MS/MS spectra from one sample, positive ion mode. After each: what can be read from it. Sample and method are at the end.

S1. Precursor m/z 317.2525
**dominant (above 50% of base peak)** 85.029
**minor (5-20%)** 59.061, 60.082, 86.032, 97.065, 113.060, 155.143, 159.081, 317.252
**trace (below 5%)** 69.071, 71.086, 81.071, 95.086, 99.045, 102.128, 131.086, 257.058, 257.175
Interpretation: Ion formula probably C17H34NO4+. The selected precursor is its M+1 isotope peak. Confidence 0.58. RT 1.9 min.

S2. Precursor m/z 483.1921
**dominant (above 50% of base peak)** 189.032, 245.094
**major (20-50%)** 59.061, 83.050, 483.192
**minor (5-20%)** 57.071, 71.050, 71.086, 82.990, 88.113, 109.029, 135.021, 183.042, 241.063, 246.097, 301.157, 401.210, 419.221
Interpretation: Reads as metal adduct ion. Confidence 0.58. RT 1.9 min.

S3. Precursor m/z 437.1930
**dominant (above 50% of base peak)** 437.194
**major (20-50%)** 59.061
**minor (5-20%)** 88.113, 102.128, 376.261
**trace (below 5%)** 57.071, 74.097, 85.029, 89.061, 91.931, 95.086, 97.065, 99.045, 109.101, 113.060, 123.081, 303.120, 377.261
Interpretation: By mass alone: 102.128 C6H16N+, 88.113 C5H14N+, 59.061 C2H7N2+. RT 1.9 min.

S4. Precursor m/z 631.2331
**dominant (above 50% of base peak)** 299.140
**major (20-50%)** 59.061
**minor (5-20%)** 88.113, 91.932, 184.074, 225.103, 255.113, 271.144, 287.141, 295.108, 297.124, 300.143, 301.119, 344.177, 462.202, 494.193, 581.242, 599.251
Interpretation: By mass alone: 88.113 C5H14N+, 59.061 C2H7N2+. RT 2.0 min.

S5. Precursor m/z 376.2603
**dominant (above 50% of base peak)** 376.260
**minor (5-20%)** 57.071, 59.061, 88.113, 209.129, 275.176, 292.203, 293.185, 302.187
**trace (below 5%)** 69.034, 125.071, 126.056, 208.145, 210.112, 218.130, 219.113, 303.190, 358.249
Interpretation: Tentatively CC(C)(C)C(=O)Nc1cc(NC(=O)C(C)(C)C)cc(NC(=O)C(C)(C)C)c1 (C21H33N3O3, [M+H]+). Class: Benzene and substituted derivatives. Confidence 0.66. RT 2.0 min.
Peak formulas, by exact mass: m/z 376.260 precursor; m/z 358.249 C21H32N3O2+ (H2O lost); m/z 302.187 C17H24N3O2+ (C4H10O lost); m/z 293.185 C16H25N2O3+ (C5H9N lost); m/z 292.203 C16H26N3O2+ (C5H8O lost); m/z 275.176 C16H23N2O2+; m/z 219.113 C12H15N2O2+; m/z 218.130 C12H16N3O+; m/z 210.112 C11H16NO3+; m/z 209.129 C11H17N2O2+; m/z 208.145 C11H18N3O+; m/z 126.056 C6H8NO2+; m/z 125.071 C6H9N2O+; m/z 88.113 C5H14N+; m/z 69.034 C4H5O+; m/z 59.061 C2H7N2+; m/z 57.071 C4H9+
Candidates for C21H33N3O3 [M+H]+, with the chance of each: 0.66 CC(C)(C)C(=O)Nc1cc(NC(=O)C(C)(C)C)cc(NC(=O)C(C)(C)C)c1; 0.04 CC(C)(C)C(=O)Nc1cccc(NC(=O)C(C)(C)C)c1NC(=O)C(C)(C)C; 0.04 N-[3,5-bis(2-methylbutanoylamino)phenyl]-2-methylbutanamide, CCC(C)C(=O)Nc1cc(NC(=O)C(C)CC)cc(NC(=O)C(C)CC)c1; 0.03 CC(C)CC(=O)Nc1cc(NC(=O)C(C)(C)C)cc(NC(=O)C(C)(C)C)c1; 0.23 not listed

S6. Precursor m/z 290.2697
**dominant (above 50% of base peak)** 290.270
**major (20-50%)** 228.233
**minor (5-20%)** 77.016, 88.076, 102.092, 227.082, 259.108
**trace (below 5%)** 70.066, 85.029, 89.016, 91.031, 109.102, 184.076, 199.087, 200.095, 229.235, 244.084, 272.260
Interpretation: Likely 2-[decyl-[2-(2-hydroxyethoxy)ethyl]amino]ethanol, CCCCCCCCCCN(CCO)CCOCCO or a close isomer (C16H35NO3, [M+H]+). Confidence 0.72. RT 2.0 min.
Peak formulas, by exact mass: m/z 290.270 precursor; m/z 272.260 C16H34NO2+ (H2O lost); m/z 228.233 C14H30NO+ (C2H6O2 lost); m/z 109.102 C8H13+; m/z 102.092 C5H12NO+; m/z 88.076 C4H10NO+; m/z 85.029 C4H5O2+; m/z 70.066 C4H8N+
Candidates for C16H35NO3 [M+H]+, with the chance of each: 0.72 2-[decyl-[2-(2-hydroxyethoxy)ethyl]amino]ethanol, CCCCCCCCCCN(CCO)CCOCCO; 0.28 not listed

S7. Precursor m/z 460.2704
**dominant (above 50% of base peak)** 59.061, 119.086
**major (20-50%)** 135.081
**minor (5-20%)** 69.034, 88.113, 102.129, 107.086, 120.089, 415.213
**trace (below 5%)** 58.066, 85.029, 111.045, 129.055, 140.144, 147.066, 281.140, 416.216, 460.273
Interpretation: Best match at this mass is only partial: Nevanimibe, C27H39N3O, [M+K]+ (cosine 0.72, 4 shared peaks). Losses from the precursor: C2H7N to 415.213. By mass alone: 119.086 C9H11+, 107.086 C8H11+, 102.129 C6H16N+, 88.113 C5H14N+, 59.061 C2H7N2+. RT 2.0 min.

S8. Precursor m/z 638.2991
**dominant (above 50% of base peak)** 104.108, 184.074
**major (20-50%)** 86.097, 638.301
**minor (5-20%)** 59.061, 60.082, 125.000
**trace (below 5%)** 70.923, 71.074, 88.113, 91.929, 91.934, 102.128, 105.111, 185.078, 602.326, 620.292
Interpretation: By mass alone: 104.108 C5H14NO+, 86.097 C5H12N+, 60.082 C3H10N+, 59.061 C2H7N2+. RT 2.0 min.

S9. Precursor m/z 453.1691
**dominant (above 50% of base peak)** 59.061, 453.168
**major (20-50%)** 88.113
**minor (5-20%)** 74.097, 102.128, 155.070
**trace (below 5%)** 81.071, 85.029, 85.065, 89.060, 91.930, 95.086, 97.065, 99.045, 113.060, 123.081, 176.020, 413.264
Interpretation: Formula candidates: C17H29N2O12+ (score 0.12, explains 94%). By mass alone: 102.128 C6H16N+, 88.113 C5H14N+, 74.097 C4H12N+, 59.061 C2H7N2+. RT 2.0 min.

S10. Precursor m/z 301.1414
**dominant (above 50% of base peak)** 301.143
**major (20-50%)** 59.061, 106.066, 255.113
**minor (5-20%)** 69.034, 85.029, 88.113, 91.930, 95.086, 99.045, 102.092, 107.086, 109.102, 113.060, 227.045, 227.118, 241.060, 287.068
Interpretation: By mass alone: 109.102 C8H13+, 107.086 C8H11+, 106.066 C7H8N+, 95.086 C7H11+, 88.113 C5H14N+, 85.029 C4H5O2+, 59.061 C2H7N2+. RT 2.0 min.

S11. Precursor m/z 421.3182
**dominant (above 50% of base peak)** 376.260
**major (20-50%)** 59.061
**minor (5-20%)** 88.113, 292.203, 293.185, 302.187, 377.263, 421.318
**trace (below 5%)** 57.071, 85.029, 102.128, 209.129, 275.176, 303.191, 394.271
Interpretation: Formula candidates: C23H41N4O3+ (score 0.24, explains 70%). Losses from the precursor: C2H7N to 376.260. By mass alone: 88.113 C5H14N+, 59.061 C2H7N2+. RT 2.0 min.

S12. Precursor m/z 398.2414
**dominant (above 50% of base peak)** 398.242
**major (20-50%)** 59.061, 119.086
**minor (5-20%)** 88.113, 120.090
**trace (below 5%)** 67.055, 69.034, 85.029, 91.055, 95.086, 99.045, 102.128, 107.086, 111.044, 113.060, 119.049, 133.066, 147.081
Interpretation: Ion formula probably C21H33N3NaO3+. Another ion of the same compound would help confirm this. Confidence 0.73. RT 2.0 min.
Peak formulas, by exact mass: m/z 398.242 precursor; m/z 119.086 C9H11+; m/z 119.049 C8H7O+; m/z 102.128 C6H16N+; m/z 88.113 C5H14N+; m/z 69.034 C4H5O+; m/z 59.061 C2H7N2+

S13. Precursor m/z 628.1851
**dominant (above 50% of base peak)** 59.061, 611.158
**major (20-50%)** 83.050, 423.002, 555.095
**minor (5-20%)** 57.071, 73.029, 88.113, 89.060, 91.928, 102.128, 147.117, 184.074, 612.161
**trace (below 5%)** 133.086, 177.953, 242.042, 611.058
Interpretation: Formula candidates: C23H38N3O13S2+ (score 0.15, explains 93%). Losses from the precursor: NH3 to 611.158. By mass alone: 102.128 C6H16N+, 89.060 C4H9O2+, 88.113 C5H14N+, 73.029 C3H5O2+, 59.061 C2H7N2+, 57.071 C4H9+. RT 2.0 min.

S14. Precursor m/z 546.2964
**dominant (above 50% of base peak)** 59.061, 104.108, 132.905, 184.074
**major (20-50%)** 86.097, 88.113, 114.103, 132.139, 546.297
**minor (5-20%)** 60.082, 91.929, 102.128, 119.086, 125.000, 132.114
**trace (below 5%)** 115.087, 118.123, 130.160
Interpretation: By mass alone: 132.139 C7H18NO+, 132.114 C5H14N3O+, 104.108 C5H14NO+, 102.128 C6H16N+, 88.113 C5H14N+, 86.097 C5H12N+, 60.082 C3H10N+, 59.061 C2H7N2+. RT 2.0 min.

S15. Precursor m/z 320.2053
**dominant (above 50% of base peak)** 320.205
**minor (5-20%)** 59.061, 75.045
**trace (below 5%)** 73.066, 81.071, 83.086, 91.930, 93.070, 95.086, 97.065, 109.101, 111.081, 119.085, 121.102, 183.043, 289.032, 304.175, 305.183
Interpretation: By mass alone: 121.102 C9H13+, 95.086 C7H11+, 93.070 C7H9+, 83.086 C6H11+, 81.071 C6H9+, 75.045 C3H7O2+, 59.061 C2H7N2+. RT 2.0 min.

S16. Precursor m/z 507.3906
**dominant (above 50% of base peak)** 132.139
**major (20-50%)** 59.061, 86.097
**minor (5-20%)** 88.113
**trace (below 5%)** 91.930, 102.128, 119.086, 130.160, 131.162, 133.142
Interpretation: Formula candidates: C28H51N4O4+ (score 0.10, explains 85%). By mass alone: 132.139 C7H18NO+, 88.113 C5H14N+, 86.097 C5H12N+, 59.061 C2H7N2+. RT 2.0 min.

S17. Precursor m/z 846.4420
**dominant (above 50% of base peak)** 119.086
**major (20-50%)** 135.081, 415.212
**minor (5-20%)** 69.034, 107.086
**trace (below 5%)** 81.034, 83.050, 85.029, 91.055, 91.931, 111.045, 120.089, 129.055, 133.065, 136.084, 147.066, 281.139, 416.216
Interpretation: By mass alone: 119.086 C9H11+, 107.086 C8H11+. RT 2.0 min.

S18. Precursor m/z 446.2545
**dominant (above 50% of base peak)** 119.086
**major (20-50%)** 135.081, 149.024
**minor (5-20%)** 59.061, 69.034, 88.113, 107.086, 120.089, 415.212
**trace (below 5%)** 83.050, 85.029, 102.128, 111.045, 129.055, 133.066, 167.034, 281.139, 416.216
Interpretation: Ion C25H36NO6+, likely [M+NH4]+ of C25H32O6; structure open. Confidence 0.87. RT 2.0 min.
Peak formulas, by exact mass: m/z 415.212 C24H31O6+ (CH5N lost); m/z 281.139 C15H21O5+; m/z 149.024 C8H5O3+; m/z 135.081 C9H11O+; m/z 119.086 C9H11+; m/z 107.086 C8H11+; m/z 69.034 C4H5O+
Candidates for C25H32O6 [M+NH4]+, with the chance of each: 0.13 Cc1ccc(C2OC(C(O)CO)C3OC(c4ccc(C)c(C)c4)OC(C)C3O2)cc1C; 0.09 Cc1ccc(C2OC3COC(c4ccc(C(C)C)cc4)OC3C(C(O)CO)O2)cc1C; 0.05 Cc1ccc(C2OCC3OC(c4ccc(C(C)C)cc4)OC(C(O)CO)C3O2)cc1C; 0.73 not listed

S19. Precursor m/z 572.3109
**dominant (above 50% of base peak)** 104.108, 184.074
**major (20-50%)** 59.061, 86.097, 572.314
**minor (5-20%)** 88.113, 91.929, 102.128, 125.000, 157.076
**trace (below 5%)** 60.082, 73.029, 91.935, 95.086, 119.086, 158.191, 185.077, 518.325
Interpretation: By mass alone: 104.108 C5H14NO+, 102.128 C6H16N+, 88.113 C5H14N+, 86.097 C5H12N+, 59.061 C2H7N2+. RT 2.1 min.

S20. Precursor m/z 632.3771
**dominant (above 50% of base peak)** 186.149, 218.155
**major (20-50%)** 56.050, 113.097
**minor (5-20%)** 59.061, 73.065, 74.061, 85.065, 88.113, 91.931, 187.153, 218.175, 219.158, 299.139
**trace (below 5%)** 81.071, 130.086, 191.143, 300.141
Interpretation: By mass alone: 88.113 C5H14N+, 74.061 C3H8NO+, 59.061 C2H7N2+, 56.050 C3H6N+. RT 2.1 min.

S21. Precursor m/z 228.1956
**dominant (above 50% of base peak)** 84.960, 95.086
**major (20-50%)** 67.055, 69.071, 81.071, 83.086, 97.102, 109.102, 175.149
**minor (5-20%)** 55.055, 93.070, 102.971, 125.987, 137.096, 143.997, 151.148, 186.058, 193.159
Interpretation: Composition C13H26NO2+; not identified further. Confidence 0.98. RT 2.1 min.
Peak formulas, by exact mass: m/z 193.159 C13H21O+ (H2O + NH3 lost); m/z 175.149 C13H19+ (2 H2O + NH3 lost); m/z 151.148 C11H19+ (C2H7NO2 lost); m/z 109.102 C8H13+; m/z 97.102 C7H13+; m/z 95.086 C7H11+; m/z 93.070 C7H9+; m/z 83.086 C6H11+; m/z 81.071 C6H9+; m/z 69.071 C5H9+; m/z 67.055 C5H7+; m/z 55.055 C4H7+

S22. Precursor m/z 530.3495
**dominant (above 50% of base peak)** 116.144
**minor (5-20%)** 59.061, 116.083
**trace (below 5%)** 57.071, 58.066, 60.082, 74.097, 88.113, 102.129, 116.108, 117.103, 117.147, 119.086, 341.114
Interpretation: By mass alone: 116.144 C7H18N+, 59.061 C2H7N2+. RT 2.1 min.

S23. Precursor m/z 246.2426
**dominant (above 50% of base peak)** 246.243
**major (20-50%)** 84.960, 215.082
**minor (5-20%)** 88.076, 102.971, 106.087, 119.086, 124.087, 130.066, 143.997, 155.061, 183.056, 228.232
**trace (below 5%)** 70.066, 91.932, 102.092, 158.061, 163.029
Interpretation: Composition C14H32NO2+; not identified further. RT 2.1 min.

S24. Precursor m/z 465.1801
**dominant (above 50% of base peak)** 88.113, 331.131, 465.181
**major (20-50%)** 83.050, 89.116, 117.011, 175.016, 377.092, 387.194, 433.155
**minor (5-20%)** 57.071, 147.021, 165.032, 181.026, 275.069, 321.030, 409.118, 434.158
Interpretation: Ion formula probably C20H35O8P2+. Another ion of the same compound would help confirm this. Confidence 0.70. RT 2.1 min.
Peak formulas, by exact mass: m/z 465.181 precursor; m/z 433.155 C19H31O7P2+ (CH4O lost); m/z 409.118 C16H27O8P2+ (C4H8 lost); m/z 377.092 C15H23O7P2+ (C5H12O lost); m/z 321.030 C11H15O7P2+; m/z 181.026 C5H10O5P+; m/z 175.016 C6H8O4P+; m/z 165.032 C5H10O4P+; m/z 147.021 C5H8O3P+; m/z 83.050 C5H7O+; m/z 57.071 C4H9+

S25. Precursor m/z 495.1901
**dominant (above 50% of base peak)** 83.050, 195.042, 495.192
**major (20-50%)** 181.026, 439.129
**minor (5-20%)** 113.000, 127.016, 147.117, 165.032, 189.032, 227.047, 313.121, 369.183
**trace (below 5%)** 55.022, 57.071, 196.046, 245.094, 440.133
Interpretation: Formula candidates: C21H37O9P2+ (score 0.19, explains 95%). Losses from the precursor: C4H8 to 439.129. RT 2.1 min.

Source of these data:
Species: Homo sapiens
Mass spectrometer: Q-Exactive
Preparation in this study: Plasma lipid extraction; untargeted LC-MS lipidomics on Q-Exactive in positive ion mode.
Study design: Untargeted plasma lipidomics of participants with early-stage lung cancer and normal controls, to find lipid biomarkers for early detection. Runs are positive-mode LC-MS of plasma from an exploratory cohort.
Clinical group: normal control
Material: plasma
Method: positive mode LC-MS, Q-Exactive
Study: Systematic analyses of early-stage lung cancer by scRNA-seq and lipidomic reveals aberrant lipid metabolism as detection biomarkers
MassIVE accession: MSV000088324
